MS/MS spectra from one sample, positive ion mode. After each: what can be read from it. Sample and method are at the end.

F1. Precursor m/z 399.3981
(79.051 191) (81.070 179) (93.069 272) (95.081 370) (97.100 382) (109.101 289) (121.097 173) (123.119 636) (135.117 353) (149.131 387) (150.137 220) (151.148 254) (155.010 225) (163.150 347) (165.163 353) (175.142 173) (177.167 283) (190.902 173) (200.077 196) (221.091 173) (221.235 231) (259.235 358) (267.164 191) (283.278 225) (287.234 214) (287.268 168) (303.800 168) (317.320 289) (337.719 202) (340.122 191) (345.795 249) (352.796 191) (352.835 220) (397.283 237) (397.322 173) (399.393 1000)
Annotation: Ion formula C29H51+; adduct and structure open. This scan alone may not settle the call. RT 721 s.

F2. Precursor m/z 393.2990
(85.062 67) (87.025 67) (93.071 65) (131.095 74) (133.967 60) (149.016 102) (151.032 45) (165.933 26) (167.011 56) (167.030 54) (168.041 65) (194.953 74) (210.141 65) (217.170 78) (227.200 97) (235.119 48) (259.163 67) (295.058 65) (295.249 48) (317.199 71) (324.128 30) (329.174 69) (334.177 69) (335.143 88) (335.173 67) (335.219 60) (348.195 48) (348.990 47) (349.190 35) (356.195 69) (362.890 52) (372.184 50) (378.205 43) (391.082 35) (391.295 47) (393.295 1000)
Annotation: Ion formula C24H41O4+; adduct and structure open. This scan alone may not settle the call. RT 697 s.

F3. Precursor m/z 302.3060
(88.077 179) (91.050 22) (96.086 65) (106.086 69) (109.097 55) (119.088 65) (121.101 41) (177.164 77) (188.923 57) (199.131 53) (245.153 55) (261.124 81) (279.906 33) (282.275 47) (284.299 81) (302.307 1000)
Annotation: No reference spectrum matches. Formula: undetermined. Small ions: 106.086 C4H12NO2+. RT 702 s.

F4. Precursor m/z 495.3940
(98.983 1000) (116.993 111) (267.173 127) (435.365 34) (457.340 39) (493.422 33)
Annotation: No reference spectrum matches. Ranked ion formulas (unconfirmed): C28H57NaO3P+ (score 0.09, explains 51%). RT 718 s.

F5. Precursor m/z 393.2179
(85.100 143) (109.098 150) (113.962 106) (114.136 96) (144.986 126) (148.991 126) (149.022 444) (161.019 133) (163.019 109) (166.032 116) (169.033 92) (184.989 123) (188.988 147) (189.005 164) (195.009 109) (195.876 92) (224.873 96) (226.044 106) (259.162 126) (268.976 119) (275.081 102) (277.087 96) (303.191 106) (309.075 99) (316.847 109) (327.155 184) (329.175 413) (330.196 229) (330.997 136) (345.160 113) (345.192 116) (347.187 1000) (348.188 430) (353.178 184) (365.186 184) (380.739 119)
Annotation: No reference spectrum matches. Formula: undetermined. Precursor loses C2H4 to 365.186. Small ions: 85.100 C6H13+. RT 778 s.

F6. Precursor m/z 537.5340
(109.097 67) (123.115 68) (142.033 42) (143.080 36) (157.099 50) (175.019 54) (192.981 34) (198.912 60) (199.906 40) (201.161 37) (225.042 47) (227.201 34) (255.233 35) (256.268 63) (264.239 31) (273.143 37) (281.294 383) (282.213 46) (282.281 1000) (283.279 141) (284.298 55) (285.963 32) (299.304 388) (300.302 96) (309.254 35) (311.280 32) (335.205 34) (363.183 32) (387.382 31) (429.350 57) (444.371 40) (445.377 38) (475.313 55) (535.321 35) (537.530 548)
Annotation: Ion formula probably C34H69N2O2+. This scan alone may not settle the call. RT 725 s.

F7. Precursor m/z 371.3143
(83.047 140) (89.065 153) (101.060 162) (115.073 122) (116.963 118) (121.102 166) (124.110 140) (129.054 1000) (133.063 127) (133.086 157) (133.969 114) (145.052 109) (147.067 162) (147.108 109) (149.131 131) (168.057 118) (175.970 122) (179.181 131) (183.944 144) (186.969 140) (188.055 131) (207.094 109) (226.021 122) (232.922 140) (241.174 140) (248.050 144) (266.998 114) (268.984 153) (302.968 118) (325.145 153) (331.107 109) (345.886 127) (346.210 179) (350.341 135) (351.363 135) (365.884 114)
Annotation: Ion formula probably C22H43O4+. Some main peaks are unassigned, so the spectrum may be mixed. RT 682 s.

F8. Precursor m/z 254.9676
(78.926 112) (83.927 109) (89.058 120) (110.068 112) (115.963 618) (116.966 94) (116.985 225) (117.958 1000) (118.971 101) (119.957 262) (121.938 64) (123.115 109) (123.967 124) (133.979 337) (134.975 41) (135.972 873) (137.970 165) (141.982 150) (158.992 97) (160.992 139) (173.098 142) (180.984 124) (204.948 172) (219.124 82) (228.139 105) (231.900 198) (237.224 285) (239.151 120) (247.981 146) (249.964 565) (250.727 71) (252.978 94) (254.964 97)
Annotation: Reads as inorganic or metal-containing ion. This scan alone may not settle the call. RT 754 s.

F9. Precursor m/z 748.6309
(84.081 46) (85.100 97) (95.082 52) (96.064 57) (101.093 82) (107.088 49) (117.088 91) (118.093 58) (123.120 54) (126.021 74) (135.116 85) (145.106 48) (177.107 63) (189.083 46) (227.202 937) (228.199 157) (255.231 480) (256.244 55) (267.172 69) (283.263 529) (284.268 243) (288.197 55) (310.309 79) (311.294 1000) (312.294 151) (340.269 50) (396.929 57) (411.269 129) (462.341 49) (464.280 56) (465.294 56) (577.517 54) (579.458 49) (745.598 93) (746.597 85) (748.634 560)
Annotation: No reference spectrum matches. Formula: undetermined. Small ions: 135.116 C10H15+, 85.100 C6H13+. RT 717 s.

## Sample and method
Source: Homo sapiens
MS platform: maXis
Preparation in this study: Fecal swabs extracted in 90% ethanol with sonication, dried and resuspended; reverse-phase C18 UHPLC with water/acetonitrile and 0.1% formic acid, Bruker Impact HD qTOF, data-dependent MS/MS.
Extract: 90% ethanol
Material: feces (swab extract)
Dataset: AMG 500 09202016
Accession: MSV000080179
